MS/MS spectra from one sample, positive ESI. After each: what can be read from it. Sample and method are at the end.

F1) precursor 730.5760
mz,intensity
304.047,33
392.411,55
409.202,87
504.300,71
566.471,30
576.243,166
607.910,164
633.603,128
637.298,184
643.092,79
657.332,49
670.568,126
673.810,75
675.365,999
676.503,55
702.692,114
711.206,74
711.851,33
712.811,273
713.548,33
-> Ion formula C41H81NO7P+; adduct and structure open. A better scan would help confirm this. Retention 61.9 min.

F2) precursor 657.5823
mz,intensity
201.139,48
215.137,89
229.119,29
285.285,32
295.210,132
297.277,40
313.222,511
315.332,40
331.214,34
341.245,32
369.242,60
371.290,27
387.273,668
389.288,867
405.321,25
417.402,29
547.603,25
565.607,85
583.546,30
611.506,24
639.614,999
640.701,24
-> Ion formula C43H77O4+; adduct and structure open. A better scan would help confirm this. Some main peaks are unassigned, so the spectrum may be mixed. Retention 62.8 min.

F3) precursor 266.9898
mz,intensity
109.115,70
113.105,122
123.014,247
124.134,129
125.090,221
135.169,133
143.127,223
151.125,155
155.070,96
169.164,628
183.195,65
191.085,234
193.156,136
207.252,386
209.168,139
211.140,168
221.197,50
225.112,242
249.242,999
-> Likely inorganic or metal-containing ion. A better scan would help confirm this. Retention 61.8 min.

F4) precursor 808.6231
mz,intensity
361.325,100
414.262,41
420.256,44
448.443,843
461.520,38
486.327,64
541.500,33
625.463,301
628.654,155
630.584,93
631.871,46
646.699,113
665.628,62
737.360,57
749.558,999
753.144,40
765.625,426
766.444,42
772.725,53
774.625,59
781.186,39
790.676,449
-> Best ion formula, uncertain: C47H87NO7P+. A better scan would help confirm this. Some main peaks are unassigned, so the spectrum may be mixed. Retention 62.5 min.

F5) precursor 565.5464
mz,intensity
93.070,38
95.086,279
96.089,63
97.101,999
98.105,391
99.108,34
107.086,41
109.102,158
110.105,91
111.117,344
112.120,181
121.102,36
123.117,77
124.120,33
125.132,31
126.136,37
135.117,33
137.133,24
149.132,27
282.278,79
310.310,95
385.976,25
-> By mass alone: 123.117 C9H15+, 111.117 C8H15+, 109.102 C8H13+, 97.101 C7H13+, 95.086 C7H11+. No formula scored well. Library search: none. Retention 62.3 min.

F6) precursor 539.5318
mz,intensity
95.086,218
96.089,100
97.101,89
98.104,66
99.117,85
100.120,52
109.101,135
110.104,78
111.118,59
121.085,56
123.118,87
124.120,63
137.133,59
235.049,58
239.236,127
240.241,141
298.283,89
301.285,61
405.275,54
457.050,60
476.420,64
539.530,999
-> By mass alone: 137.133 C10H17+, 121.085 C5H13O3+, 111.118 C8H15+, 109.101 C8H13+, 99.117 C7H15+, 97.101 C7H13+, 95.086 C7H11+. No formula scored well. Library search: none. Retention 62.0 min.

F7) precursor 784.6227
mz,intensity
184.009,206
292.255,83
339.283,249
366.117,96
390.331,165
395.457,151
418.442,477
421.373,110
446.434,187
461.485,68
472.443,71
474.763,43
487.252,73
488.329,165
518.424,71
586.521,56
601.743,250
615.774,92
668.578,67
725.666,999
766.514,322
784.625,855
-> Best ion formula, uncertain: C45H87NO7P+. Retention 62.2 min.

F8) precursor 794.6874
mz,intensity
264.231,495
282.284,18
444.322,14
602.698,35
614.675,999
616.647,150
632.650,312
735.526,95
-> C48H92NO7+; most likely C48H93NO8 as [M+H-H2O]+. No structure assigned. Class: Sphingolipids. A better scan would help confirm this. Retention 62.2 min.
Fragment ions: 264.231 C17H30NO+

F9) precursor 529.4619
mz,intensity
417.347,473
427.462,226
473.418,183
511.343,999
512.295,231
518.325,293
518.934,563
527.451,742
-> Ion formula C35H61O3+; adduct and structure open. A better scan would help confirm this. Retention 61.8 min.

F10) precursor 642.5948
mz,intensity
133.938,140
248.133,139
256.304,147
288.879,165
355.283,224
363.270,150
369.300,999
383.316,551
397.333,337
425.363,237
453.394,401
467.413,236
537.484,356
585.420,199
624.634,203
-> Best ion formula, uncertain: C39H78NO5+. What was isolated is the M+2 isotope of that ion. Retention 62.3 min.

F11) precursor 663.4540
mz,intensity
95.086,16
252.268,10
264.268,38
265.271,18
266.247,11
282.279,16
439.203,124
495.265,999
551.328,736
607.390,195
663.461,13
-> [M+H]+ of C42H63O4P, probably Tris(2,4-di-tert-butylphenyl)phosphate, CC(C)(C)c1ccc(OP(=O)(Oc2ccc(C(C)(C)C)cc2C(C)(C)C)Oc2ccc(C(C)(C)C)cc2C(C)(C)C)c(C(C)(C)C)c1. Class: Organic phosphoric acids and derivatives. Retention 62.7 min.
Ranked candidates for C42H63O4P [M+H]+: Tris(2,4-di-tert-butylphenyl)phosphate, CC(C)(C)c1ccc(OP(=O)(Oc2ccc(C(C)(C)C)cc2C(C)(C)C)Oc2ccc(C(C)(C)C)cc2C(C)(C)C)c(C(C)(C)C)c1 0.80 | tris(3,5-ditert-butylphenyl) phosphate, CC(C)(C)c1cc(OP(=O)(Oc2cc(C(C)(C)C)cc(C(C)(C)C)c2)Oc2cc(C(C)(C)C)cc(C(C)(C)C)c2)cc(C(C)(C)C)c1 0.04 | not listed 0.16
Fragment ions: 663.461 C42H64O4P+ (precursor) | 607.390 C38H56O4P+ loss of C4H8 | 551.328 C34H48O4P+ loss of C8H16 | 495.265 C30H40O4P+ loss of C12H24 | 439.203 C26H32O4P+

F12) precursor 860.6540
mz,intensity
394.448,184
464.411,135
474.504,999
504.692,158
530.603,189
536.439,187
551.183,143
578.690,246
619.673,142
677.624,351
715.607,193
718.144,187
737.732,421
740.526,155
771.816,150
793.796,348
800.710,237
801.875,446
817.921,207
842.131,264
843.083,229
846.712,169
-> A weak lead: PE 46:5, C51H92NO8P, [M+H-H2O]+. Retention 62.7 min.

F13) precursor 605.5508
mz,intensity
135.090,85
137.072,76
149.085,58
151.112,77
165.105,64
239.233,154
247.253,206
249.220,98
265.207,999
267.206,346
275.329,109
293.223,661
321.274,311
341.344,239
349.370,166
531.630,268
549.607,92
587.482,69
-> Ion formula C39H73O4+; adduct and structure open. A better scan would help confirm this. Retention 62.4 min.

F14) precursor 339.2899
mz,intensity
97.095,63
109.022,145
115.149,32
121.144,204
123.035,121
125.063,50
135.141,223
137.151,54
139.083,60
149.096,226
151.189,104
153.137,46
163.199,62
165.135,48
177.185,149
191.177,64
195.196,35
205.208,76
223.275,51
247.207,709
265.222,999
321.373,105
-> Ion formula C21H39O3+; adduct and structure open. A better scan would help confirm this. Retention 62.0 min.

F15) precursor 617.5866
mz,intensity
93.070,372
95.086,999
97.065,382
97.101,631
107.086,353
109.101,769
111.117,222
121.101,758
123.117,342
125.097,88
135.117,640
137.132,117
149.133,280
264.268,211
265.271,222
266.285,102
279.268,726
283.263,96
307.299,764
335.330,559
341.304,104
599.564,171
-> Ranked ion formulas (unconfirmed): C41H77O3+ (87% of fragment height). Top candidate: [M+H]+ of C41H76O3. If C41H77O3+: main product ions: 341.304 C21H41O3+, 335.330 C23H43O+, 307.299 C21H39O+, 283.263 C18H35O2+, 279.268 C19H35O+, 149.133 C11H17+, 137.132 C10H17+, 135.117 C10H15+, 125.097 C8H13O+, 123.117 C9H15+, 121.101 C9H13+, 111.117 C8H15+, 109.101 C8H13+, 107.086 C8H11+, 97.101 C7H13+, 97.065 C6H9O+, 95.086 C7H11+, 93.070 C7H9+. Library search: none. Retention 62.5 min.

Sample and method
Species: Homo sapiens
Mass spectrometer: LTQ Orbitrap Velos
Study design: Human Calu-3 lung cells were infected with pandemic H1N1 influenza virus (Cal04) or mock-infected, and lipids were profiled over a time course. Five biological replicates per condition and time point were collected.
Run details: method: lipidomics LC-MS/MS, positive mode, C18 column, LTQ Orbitrap Velos; treatment: mock infection; extract: MPLEx chloroform/methanol, organic phase (lipids); strain: Calu-3; material: cultured lung cells, lipid extract; time: 12 h
Data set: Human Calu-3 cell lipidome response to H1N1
